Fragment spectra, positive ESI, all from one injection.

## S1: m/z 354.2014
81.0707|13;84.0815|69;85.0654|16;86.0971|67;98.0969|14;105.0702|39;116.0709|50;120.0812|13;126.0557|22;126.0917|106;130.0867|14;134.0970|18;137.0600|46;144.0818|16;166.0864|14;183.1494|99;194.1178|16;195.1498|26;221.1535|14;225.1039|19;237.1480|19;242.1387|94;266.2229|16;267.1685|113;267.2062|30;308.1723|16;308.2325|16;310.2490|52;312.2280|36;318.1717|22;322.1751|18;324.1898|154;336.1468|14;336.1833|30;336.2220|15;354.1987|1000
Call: Precursor loses CH4O to 322.1751. Small ions: 144.0818 C10H10N+, 134.0970 C9H12N+, 130.0867 C6H12NO2+, 126.0917 C7H12NO+, 126.0557 C6H8NO2+, 120.0812 C8H10N+, 116.0709 C5H10NO2+, 105.0702 C8H9+, 98.0969 C6H12N+, 86.0971 C5H12N+, 85.0654 C5H9O+, 84.0815 C5H10N+, 81.0707 C6H9+. Possible markers: 86.0971 (leucine or isoleucine immonium), 84.0815 (lysine or pipecolate immonium). Elutes at 3.9 min.

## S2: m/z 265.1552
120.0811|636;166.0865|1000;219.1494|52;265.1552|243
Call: [M+H]+ of C14H20N2O3; a weak lead is 2-(5-aminopentanoylamino)-3-phenylpropanoic acid, NCCCCC(=O)NC(Cc1ccccc1)C(=O)O or something close to it. Estimated probability 0.51. Elutes at 3.9 min.
Structure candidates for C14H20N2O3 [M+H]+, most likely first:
  2-(5-aminopentanoylamino)-3-phenylpropanoic acid, NCCCCC(=O)NC(Cc1ccccc1)C(=O)O (16%)
  2-(4-aminopentanoylamino)-3-phenylpropanoic acid, CC(N)CCC(=O)NC(Cc1ccccc1)C(=O)O (11%)
  2-[(4-amino-2-methylbutanoyl)amino]-3-phenylpropanoic acid, CC(CCN)C(=O)NC(Cc1ccccc1)C(=O)O (4%)
  something else (69%)
Peak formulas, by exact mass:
  120.0811 C8H10N+
  166.0865 C9H12NO2+ (loss of C5H9NO)
  219.1494 C13H19N2O+ (loss of CH2O2)
  265.1552 C14H21N2O3+ (precursor)

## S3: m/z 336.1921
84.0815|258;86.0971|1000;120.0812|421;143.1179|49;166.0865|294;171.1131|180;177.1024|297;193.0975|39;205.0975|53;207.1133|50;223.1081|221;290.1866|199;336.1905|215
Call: [M+H]+ of C17H25N3O4; a weak lead is Ile-Gly-Phe, CCC(C)C(N)C(=O)NCC(=O)NC(Cc1ccccc1)C(=O)O or something close to it. Estimated probability 0.58. Elutes at 3.9 min.
Structure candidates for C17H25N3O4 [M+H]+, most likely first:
  Ile-Gly-Phe, CCC(C)C(N)C(=O)NCC(=O)NC(Cc1ccccc1)C(=O)O (58%)
  Leu-Gly-Phe, CC(C)CC(N)C(=O)NCC(=O)NC(Cc1ccccc1)C(=O)O (15%)
  something else (27%)
Peak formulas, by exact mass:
  84.0815 C5H10N+
  86.0971 C5H12N+
  120.0812 C8H10N+
  143.1179 C7H15N2O+
  166.0865 C9H12NO2+
  171.1131 C8H15N2O2+
  177.1024 C10H13N2O+
  205.0975 C11H13N2O2+
  207.1133 C11H15N2O2+
  223.1081 C11H15N2O3+
  290.1866 C16H24N3O2+ (loss of CH2O2)
  336.1905 C17H26N3O4+ (precursor)

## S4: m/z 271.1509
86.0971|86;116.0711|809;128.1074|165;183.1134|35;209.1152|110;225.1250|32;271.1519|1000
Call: Unassigned. Elutes at 3.9 min.

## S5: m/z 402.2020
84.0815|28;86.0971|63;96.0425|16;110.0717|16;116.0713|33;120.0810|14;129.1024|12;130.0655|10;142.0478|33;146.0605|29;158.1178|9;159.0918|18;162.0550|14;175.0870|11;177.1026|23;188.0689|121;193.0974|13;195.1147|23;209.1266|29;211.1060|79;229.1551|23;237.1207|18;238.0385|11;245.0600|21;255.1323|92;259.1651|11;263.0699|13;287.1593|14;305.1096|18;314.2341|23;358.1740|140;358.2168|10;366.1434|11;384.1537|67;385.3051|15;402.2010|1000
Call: [M+Na]+ of C19H29N3O5; a weak lead is Ile-Thr-Phe, CCC(C)C(N)C(=O)NC(C(=O)NC(Cc1ccccc1)C(=O)O)C(C)O or something close to it. Estimated probability 0.52. Elutes at 3.9 min.
Peak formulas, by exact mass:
  84.0815 C5H10N+
  86.0971 C5H12N+
  96.0425 C3H7NNaO+
  110.0717 C5H8N3+
  116.0713 C5H10NO2+
  120.0810 C8H10N+
  129.1024 C6H13N2O+
  130.0655 C9H8N+
  142.0478 C4H9NNaO3+
  146.0605 C9H8NO+
  158.1178 C8H16NO2+
  159.0918 C10H11N2+
  162.0550 C9H8NO2+
  175.0870 C10H11N2O+
  177.1026 C10H13N2O+
  188.0689 C9H11NNaO2+
  193.0974 C10H13N2O2+
  209.1266 C9H18N2NaO2+
  211.1060 C8H16N2NaO3+
  229.1551 C11H21N2O3+
  237.1207 C10H18N2NaO3+
  255.1323 C10H20N2NaO4+
  259.1651 C12H23N2O4+
  287.1593 C11H24N2NaO5+
  358.1740 C17H25N3NaO4+ (loss of C2H4O)
  402.2010 C19H29N3NaO5+ (precursor)

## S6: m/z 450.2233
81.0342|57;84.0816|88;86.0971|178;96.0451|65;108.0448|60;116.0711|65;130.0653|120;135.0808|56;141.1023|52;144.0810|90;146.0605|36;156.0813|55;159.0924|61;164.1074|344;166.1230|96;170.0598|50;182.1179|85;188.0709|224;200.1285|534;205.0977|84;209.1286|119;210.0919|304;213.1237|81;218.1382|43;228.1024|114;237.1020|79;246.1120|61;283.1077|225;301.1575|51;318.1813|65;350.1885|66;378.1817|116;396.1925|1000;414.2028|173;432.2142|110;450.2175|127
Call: C22H32N3O7+; most likely C22H31N3O7 as [M+H]+. No structure assigned. Estimated probability 0.78. Elutes at 3.9 min.
Peak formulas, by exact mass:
  81.0342 C5H5O+
  84.0816 C5H10N+
  86.0971 C5H12N+
  96.0451 C5H6NO+
  108.0448 C6H6NO+
  116.0711 C5H10NO2+
  130.0653 C9H8N+
  135.0808 C9H11O+
  141.1023 C7H13N2O+
  144.0810 C10H10N+
  156.0813 C11H10N+
  159.0924 C10H11N2+
  164.1074 C10H14NO+
  166.1230 C10H16NO+
  170.0598 C11H8NO+
  182.1179 C10H16NO2+
  188.0709 C11H10NO2+
  200.1285 C10H18NO3+
  205.0977 C11H13N2O2+
  209.1286 C11H17N2O2+
  210.0919 C14H12NO+
  213.1237 C10H17N2O3+
  228.1024 C14H14NO2+
  237.1020 C15H13N2O+
  246.1120 C14H16NO3+
  318.1813 C17H24N3O3+
  350.1885 C21H24N3O2+
  378.1817 C22H24N3O3+ (loss of H8O4)
  396.1925 C22H26N3O4+ (loss of 3 H2O)
  414.2028 C22H28N3O5+ (loss of 2 H2O)
  432.2142 C22H30N3O6+ (loss of H2O)

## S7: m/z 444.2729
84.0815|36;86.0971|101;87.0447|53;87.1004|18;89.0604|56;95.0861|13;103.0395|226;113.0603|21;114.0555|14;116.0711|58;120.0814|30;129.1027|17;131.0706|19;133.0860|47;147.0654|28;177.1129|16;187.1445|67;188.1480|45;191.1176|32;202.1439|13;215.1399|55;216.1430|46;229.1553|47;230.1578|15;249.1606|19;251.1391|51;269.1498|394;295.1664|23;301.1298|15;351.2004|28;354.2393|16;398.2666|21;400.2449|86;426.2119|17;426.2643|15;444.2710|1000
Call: Small ions: 120.0814 C8H10N+, 116.0711 C5H10NO2+, 113.0603 C6H9O2+, 103.0395 C4H7O3+, 89.0604 C4H9O2+, 87.0447 C4H7O2+, 86.0971 C5H12N+, 84.0815 C5H10N+. Possible markers: 86.0971 (leucine or isoleucine immonium). Formula candidates: C21H38N3O7+ (92% of fragment height). Elutes at 3.9 min.

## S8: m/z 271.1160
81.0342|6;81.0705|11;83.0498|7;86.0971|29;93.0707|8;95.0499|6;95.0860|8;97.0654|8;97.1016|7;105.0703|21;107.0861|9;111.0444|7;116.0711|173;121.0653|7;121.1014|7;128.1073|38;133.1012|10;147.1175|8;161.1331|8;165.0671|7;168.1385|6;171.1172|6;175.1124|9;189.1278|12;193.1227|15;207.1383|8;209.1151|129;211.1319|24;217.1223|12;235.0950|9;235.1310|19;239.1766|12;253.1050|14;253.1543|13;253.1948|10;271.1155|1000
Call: Small ions: 133.1012 C10H13+, 116.0711 C5H10NO2+, 107.0861 C8H11+, 105.0703 C8H9+, 86.0971 C5H12N+, 81.0705 C6H9+. Possible markers: 86.0971 (leucine or isoleucine immonium). Elutes at 3.9 min.

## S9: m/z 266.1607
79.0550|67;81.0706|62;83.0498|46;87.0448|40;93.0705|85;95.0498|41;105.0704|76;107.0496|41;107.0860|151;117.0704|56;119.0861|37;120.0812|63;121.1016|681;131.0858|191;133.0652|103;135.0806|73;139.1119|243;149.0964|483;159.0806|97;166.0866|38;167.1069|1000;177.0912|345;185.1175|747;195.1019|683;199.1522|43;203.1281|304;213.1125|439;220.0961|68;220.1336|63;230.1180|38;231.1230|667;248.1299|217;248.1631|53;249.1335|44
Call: [M+NH4]+ of C11H20O6; a weak lead is 2,3-dihydroxyundecanedioic acid, O=C(O)CCCCCCCC(O)C(O)C(=O)O or something close to it. Estimated probability 0.51. Elutes at 4.0 min.
Structure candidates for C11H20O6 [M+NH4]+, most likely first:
  2,3-dihydroxyundecanedioic acid, O=C(O)CCCCCCCC(O)C(O)C(=O)O (24%)
  something else (76%)
Peak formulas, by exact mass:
  79.0550 C6H7+
  81.0706 C6H9+
  83.0498 C5H7O+
  87.0448 C4H7O2+
  93.0705 C7H9+
  95.0498 C6H7O+
  105.0704 C8H9+
  107.0496 C7H7O+
  107.0860 C8H11+
  117.0704 C9H9+
  121.1016 C9H13+
  131.0858 C10H11+
  133.0652 C9H9O+
  135.0806 C9H11O+
  139.1119 C9H15O+
  149.0964 C10H13O+
  167.1069 C10H15O2+ (loss of CH9NO4)
  177.0912 C11H13O2+ (loss of H11NO4)
  185.1175 C10H17O3+ (loss of CH7NO3)
  195.1019 C11H15O3+ (loss of H9NO3)
  203.1281 C10H19O4+ (loss of CH5NO2)
  213.1125 C11H17O4+ (loss of 2 H2O + NH3)
  231.1230 C11H19O5+ (loss of H2O + NH3)

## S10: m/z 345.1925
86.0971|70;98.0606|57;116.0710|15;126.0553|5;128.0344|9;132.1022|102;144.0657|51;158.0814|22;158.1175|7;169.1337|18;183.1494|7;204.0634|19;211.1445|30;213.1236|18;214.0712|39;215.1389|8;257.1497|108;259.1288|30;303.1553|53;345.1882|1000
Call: Small ions: 144.0657 C6H10NO3+, 128.0344 C5H6NO3+, 126.0553 C6H8NO2+, 116.0710 C5H10NO2+, 98.0606 C5H8NO+, 86.0971 C5H12N+. Possible markers: 86.0971 (leucine or isoleucine immonium). Elutes at 4.0 min.

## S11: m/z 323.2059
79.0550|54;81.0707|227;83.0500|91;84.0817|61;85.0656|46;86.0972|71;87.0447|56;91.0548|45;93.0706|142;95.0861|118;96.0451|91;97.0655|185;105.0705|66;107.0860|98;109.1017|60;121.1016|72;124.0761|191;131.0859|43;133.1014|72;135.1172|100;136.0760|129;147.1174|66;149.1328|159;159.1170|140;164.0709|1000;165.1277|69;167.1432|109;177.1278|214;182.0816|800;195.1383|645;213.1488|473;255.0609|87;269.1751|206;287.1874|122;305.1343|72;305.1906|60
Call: Precursor loses 3 H2O to 269.1751. Small ions: 159.1170 C12H15+, 149.1328 C11H17+, 147.1174 C11H15+, 135.1172 C10H15+, 133.1014 C10H13+, 124.0761 C7H10NO+, 121.1016 C9H13+, 109.1017 C8H13+, 107.0860 C8H11+, 105.0705 C8H9+, 97.0655 C6H9O+, 96.0451 C5H6NO+, 95.0861 C7H11+, 93.0706 C7H9+, 87.0447 C4H7O2+, 86.0972 C5H12N+, 84.0817 C5H10N+, 83.0500 C5H7O+, 81.0707 C6H9+, 79.0550 C6H7+. Elutes at 4.0 min.

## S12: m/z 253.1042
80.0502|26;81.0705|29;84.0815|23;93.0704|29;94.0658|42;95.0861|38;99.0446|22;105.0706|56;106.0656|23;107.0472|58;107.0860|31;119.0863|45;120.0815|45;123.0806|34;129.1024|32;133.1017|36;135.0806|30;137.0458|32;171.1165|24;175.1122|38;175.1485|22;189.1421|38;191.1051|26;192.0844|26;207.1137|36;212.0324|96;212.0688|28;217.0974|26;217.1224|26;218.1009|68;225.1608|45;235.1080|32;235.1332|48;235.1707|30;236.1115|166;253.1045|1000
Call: Precursor loses C6H10O4 to 107.0472. Small ions: 107.0860 C8H11+, 99.0446 C5H7O2+, 95.0861 C7H11+, 93.0704 C7H9+, 81.0705 C6H9+. Elutes at 4.0 min.

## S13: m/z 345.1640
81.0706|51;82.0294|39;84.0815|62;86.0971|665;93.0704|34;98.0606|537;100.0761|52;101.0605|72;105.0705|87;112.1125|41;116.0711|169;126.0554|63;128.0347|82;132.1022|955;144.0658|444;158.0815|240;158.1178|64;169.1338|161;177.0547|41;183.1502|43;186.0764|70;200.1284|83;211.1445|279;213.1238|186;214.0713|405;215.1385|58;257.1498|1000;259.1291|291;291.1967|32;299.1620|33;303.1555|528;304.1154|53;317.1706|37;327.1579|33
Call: Small ions: 144.0658 C6H10NO3+, 132.1022 C6H14NO2+, 128.0347 C5H6NO3+, 126.0554 C6H8NO2+, 116.0711 C5H10NO2+, 105.0705 C8H9+, 101.0605 C5H9O2+, 100.0761 C5H10NO+, 98.0606 C5H8NO+, 86.0971 C5H12N+, 84.0815 C5H10N+, 81.0706 C6H9+. Possible markers: 86.0971 (leucine or isoleucine immonium). Elutes at 4.0 min.

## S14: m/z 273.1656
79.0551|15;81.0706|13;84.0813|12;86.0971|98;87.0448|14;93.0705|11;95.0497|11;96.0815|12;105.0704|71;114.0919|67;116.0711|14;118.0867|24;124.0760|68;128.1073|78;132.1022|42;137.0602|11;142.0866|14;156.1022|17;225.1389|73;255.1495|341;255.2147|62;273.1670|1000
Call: Small ions: 114.0919 C6H12NO+, 86.0971 C5H12N+. Possible markers: 86.0971 (leucine or isoleucine immonium). Elutes at 4.0 min.

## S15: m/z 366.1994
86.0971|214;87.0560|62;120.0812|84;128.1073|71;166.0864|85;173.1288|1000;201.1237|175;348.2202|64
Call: Small ions: 128.1073 C7H14NO+, 120.0812 C8H10N+, 87.0560 C3H7N2O+, 86.0971 C5H12N+. Possible markers: 86.0971 (leucine or isoleucine immonium). Elutes at 4.0 min.

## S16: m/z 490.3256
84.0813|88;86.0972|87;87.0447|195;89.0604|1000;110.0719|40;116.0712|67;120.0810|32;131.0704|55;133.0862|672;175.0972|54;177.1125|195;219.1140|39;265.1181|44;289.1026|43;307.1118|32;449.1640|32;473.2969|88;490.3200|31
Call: Tentative composition C21H48NO11+. A better scan would help confirm this. Estimated probability 0.83. Elutes at 4.0 min.
Peak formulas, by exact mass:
  87.0447 C4H7O2+
  89.0604 C4H9O2+
  131.0704 C6H11O3+
  133.0862 C6H13O3+
  175.0972 C8H15O4+
  177.1125 C8H17O4+
  473.2969 C21H45O11+ (loss of NH3)
  490.3200 C21H48NO11+ (precursor)

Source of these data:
Source: Mus musculus
Instrument: Q Exactive
Preparation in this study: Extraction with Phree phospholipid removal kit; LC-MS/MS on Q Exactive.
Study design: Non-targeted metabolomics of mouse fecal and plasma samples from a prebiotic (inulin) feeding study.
Material: feces
Treatment: inulin prebiotic
Extract: Phree phospholipid removal kit
Dataset: Plasma and Fecal Samples
